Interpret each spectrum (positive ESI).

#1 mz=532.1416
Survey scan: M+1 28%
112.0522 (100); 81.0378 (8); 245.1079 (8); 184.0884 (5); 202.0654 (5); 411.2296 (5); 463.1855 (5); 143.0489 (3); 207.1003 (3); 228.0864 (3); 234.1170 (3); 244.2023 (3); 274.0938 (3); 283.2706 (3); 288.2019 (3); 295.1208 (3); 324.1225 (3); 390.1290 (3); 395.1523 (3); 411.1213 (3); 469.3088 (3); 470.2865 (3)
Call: Best ion formula, uncertain: C19H27N5O11P+. It comes off at 5.3 min.
Chance of each structure for C19H26N5O11P [M+H]+: Cc1cn(C2CC(OP(=O)(O)OCC3OC(n4ccc(N)nc4=O)CC3O)C(CO)O2)c(=O)[nH]c1=O: 0.38 | Cc1cn(C2CC(O)C(COP(=O)(O)OC3CC(n4ccc(N)nc4=O)OC3CO)O2)c(=O)[nH]c1=O: 0.08 | Cc1cn(C2CC(OP(=O)(O)OC3CC(n4ccc(N)nc4=O)OC3CO)C(CO)O2)c(=O)[nH]c1=O: 0.04 | none of these: 0.50

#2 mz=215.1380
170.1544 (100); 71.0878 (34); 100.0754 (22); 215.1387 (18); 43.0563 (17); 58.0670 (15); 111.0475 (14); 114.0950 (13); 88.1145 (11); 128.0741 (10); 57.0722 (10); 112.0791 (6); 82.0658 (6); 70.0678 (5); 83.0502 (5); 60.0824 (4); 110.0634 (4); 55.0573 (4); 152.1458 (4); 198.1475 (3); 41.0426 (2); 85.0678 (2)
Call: Best ion formula, uncertain: C10H19N2O3+. Another ion of the same compound would help confirm this. Much of the strong signal is not assigned to this ion. It comes off at 5.3 min.

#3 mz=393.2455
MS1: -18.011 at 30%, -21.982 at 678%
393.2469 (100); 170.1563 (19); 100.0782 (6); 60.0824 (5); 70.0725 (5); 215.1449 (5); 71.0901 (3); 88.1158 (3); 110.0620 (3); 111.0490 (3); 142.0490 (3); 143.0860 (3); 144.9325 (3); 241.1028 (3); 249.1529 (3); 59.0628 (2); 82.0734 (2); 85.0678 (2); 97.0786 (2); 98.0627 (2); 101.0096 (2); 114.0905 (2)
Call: Small ions: 60.0824 C3H10N+. It comes off at 5.3 min.

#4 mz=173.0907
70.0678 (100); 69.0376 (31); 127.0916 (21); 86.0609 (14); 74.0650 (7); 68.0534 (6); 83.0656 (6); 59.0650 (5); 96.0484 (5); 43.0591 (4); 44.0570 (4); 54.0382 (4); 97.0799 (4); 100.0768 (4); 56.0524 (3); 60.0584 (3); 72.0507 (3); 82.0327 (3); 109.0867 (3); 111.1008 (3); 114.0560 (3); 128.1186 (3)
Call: Ion C7H13N2O3+, likely [M+H]+ of C7H12N2O3; structure open. Much of the strong signal is not assigned to this ion. It comes off at 5.3 min.

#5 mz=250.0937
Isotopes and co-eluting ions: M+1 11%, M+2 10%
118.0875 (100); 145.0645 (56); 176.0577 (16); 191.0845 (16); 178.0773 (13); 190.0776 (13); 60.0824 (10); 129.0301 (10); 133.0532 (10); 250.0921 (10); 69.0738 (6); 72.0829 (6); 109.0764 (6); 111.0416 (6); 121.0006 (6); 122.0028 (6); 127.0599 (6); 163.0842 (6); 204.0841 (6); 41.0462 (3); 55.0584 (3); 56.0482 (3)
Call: Small ions: 118.0875 C5H12NO2+, 72.0829 C4H10N+, 60.0824 C3H10N+. It comes off at 5.3 min.

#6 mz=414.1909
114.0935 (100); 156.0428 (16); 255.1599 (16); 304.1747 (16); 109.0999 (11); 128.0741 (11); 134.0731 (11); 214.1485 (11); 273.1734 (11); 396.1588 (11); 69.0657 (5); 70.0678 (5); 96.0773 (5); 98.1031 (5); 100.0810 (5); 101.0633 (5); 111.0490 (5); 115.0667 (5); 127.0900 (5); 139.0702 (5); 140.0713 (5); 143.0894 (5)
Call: Losses from the precursor: C2H8NO4P to 273.1734. Small ions: 114.0935 C6H12NO+. It comes off at 5.3 min.

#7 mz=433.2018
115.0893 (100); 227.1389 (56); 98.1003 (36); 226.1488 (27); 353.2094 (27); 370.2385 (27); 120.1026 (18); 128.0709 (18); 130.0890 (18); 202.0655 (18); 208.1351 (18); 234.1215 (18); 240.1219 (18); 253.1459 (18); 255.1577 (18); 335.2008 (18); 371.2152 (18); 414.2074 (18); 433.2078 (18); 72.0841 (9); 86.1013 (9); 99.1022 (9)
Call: Small ions: 120.1026 C5H14NO2+. It comes off at 5.3 min.

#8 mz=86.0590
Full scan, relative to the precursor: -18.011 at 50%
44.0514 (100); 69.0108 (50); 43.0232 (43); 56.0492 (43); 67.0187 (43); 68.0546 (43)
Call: Losses from the precursor: CH2O to 56.0492. Composition C4H8NO+; not identified further. May be an in-source fragment. It comes off at 5.3 min.

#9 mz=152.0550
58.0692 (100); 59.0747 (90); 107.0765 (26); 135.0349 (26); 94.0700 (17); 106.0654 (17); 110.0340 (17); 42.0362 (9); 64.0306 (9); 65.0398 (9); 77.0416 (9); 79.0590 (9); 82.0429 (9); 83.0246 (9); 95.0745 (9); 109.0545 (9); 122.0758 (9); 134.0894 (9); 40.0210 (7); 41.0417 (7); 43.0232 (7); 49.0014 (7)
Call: Small ions: 83.0246 C3H3N2O+, 65.0398 C5H5+. It comes off at 5.3 min.

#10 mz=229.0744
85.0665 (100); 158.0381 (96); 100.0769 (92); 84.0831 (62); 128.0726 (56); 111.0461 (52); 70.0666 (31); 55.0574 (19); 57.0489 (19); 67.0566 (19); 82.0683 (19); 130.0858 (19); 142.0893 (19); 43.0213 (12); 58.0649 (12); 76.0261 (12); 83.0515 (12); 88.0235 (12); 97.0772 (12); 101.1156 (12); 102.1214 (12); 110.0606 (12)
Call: Small ions: 111.0461 C6H7O2+, 97.0772 C5H9N2+, 84.0831 C5H10N+, 70.0666 C4H8N+, 58.0649 C3H8N+. Often a marker: 84.0831 (lysine or pipecolate immonium), 70.0666 (proline immonium); isomers are possible. It comes off at 5.3 min.

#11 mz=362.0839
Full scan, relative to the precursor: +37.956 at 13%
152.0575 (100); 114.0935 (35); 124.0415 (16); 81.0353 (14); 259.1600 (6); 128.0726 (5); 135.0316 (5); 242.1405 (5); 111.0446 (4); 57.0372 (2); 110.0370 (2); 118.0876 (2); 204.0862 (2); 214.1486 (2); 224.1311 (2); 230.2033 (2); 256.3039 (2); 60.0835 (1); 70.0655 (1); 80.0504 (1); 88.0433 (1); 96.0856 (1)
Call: Best ion formula, uncertain: C11H17N5O7P+. This spectrum alone may not be enough to confirm it. It comes off at 5.3 min.
Chance of each structure for C11H16N5O7P [M+H]+: COP(=O)(O)OCC1OC(n2cnc3c(N)ncnc32)C(O)C1O: 0.23 | COP(=O)(O)OC1C(CO)OC(n2cnc3c(N)ncnc32)C1O: 0.03 | none of these: 0.74

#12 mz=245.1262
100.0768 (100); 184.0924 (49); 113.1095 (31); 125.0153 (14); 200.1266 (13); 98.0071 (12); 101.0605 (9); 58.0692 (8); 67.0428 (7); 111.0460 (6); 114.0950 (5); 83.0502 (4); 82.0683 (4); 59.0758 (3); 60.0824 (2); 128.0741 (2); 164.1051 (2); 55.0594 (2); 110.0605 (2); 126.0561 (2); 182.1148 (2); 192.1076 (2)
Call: Small ions: 113.1095 C6H13N2+, 111.0460 C6H7O2+. It comes off at 5.3 min.

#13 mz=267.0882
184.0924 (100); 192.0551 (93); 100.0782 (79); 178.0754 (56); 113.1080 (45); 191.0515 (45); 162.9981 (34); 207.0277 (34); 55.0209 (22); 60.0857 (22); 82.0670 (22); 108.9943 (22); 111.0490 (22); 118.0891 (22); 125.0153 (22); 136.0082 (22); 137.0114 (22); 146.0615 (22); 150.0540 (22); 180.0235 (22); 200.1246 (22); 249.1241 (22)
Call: Small ions: 113.1080 C6H13N2+, 82.0670 C5H8N+. It comes off at 5.3 min.

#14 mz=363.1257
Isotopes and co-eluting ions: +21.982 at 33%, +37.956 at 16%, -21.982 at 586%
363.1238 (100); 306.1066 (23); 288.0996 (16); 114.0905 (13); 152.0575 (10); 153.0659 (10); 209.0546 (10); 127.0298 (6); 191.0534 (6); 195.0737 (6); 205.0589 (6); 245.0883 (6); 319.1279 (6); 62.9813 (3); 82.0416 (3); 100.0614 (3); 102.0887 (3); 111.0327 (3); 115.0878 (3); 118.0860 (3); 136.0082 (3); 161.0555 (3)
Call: Losses from the precursor: C2H5NO2 to 288.0996. Small ions: 118.0860 C5H12NO2+, 115.0878 C5H11N2O+. It comes off at 5.3 min.

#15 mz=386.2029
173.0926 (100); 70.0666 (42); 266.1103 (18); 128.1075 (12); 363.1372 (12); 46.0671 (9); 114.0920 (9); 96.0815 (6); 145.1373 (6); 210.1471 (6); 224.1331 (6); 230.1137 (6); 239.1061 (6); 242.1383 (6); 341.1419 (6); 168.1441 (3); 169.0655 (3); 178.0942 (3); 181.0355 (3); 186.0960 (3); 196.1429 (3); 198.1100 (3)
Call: Small ions: 70.0666 C4H8N+. Often a marker: 70.0666 (proline immonium); isomers are possible. Formula candidates: C21H28N3O4+, score 0.27. It comes off at 5.3 min.

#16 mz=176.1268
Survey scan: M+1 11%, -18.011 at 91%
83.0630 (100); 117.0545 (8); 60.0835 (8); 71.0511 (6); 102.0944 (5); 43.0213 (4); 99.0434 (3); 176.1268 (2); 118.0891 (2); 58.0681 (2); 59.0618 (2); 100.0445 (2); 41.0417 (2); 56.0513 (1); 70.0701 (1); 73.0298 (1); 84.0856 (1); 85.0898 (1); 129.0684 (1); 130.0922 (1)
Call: Small ions: 117.0545 C5H9O3+. It comes off at 5.3 min.

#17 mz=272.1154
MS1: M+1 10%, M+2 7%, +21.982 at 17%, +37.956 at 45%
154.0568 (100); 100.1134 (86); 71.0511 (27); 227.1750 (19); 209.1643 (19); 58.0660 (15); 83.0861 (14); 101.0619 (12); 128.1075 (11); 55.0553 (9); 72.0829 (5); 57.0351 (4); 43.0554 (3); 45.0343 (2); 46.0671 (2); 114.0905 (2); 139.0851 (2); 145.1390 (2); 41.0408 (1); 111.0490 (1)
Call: Small ions: 101.0619 C5H9O2+, 100.1134 C6H14N+, 83.0861 C6H11+, 71.0511 C4H7O+, 58.0660 C3H8N+. It comes off at 5.3 min.

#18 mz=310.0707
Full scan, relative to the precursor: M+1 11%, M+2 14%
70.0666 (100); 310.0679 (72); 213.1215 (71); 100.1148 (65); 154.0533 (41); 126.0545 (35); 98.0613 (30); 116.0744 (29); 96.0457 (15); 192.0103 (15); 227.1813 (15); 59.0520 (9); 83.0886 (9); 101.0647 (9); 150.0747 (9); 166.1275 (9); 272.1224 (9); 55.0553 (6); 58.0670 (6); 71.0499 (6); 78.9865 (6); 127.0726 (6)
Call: Small ions: 70.0666 C4H8N+, 58.0670 C3H8N+, 55.0553 C4H7+. Often a marker: 70.0666 (proline immonium); isomers are possible. It comes off at 5.3 min.

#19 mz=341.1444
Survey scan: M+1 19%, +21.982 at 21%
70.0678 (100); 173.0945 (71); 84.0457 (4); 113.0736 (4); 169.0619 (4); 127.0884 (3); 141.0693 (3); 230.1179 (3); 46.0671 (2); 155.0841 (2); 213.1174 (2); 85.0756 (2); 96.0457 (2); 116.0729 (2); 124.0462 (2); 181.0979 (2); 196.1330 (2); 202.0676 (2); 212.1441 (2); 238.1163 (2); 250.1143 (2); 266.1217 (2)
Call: Best ion formula, uncertain: C14H21N4O6+. Much of the strong signal is not assigned to this ion. It comes off at 5.3 min.

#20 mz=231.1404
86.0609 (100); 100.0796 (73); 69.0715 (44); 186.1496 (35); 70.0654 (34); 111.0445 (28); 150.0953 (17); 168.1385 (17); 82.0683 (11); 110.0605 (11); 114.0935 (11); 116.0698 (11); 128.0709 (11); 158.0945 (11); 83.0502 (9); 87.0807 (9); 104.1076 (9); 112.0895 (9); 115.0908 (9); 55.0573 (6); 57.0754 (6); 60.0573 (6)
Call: Small ions: 69.0715 C5H9+. It comes off at 5.4 min.

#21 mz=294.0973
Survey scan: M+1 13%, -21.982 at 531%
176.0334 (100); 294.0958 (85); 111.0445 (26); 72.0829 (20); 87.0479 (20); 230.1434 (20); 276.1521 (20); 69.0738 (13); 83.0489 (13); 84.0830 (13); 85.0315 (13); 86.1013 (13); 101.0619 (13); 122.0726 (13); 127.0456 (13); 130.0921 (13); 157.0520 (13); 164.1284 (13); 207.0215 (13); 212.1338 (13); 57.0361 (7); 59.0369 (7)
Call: Small ions: 101.0619 C5H9O2+, 84.0830 C5H10N+, 72.0829 C4H10N+. It comes off at 5.4 min.

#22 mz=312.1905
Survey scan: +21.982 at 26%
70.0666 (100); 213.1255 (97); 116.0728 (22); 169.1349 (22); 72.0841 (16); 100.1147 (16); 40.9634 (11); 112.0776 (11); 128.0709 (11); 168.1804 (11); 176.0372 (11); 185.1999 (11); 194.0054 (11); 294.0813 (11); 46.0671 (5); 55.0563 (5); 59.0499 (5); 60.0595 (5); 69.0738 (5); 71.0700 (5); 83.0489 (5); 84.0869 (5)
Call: Likely Val-pro-pro, CC(C)C(N)C(=O)N1CCCC1C(=O)N1CCCC1C(=O)O or a close isomer (C15H25N3O4, [M+H]+). It comes off at 5.4 min.
Chance of each structure for C15H25N3O4 [M+H]+: Val-pro-pro, CC(C)C(N)C(=O)N1CCCC1C(=O)N1CCCC1C(=O)O: 0.43 | CCCC(N)C(=O)N1CCCC1C(=O)N1CCCC1C(=O)O (in silico): 0.05 | Pro-Val-Pro, CC(C)C(NC(=O)C1CCCN1)C(=O)N1CCCC1C(=O)O: 0.05 | none of these: 0.47

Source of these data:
Organism: Haliotis discus hannai
Mass spectrometer: ABI Sciex 5600 TripleTOF
Sample: treatment: 31 °C acute heat for 3 hours; acclimation: 30 °C for 62 days; method: positive ion mode, HILIC; material: hepatopancreas; chromatography: HILIC; Acquity UPLC BEH Amide (100 x 2.1mm, 1.7µm); heat exposure: group H exposure to 31°C for 3hours
Title: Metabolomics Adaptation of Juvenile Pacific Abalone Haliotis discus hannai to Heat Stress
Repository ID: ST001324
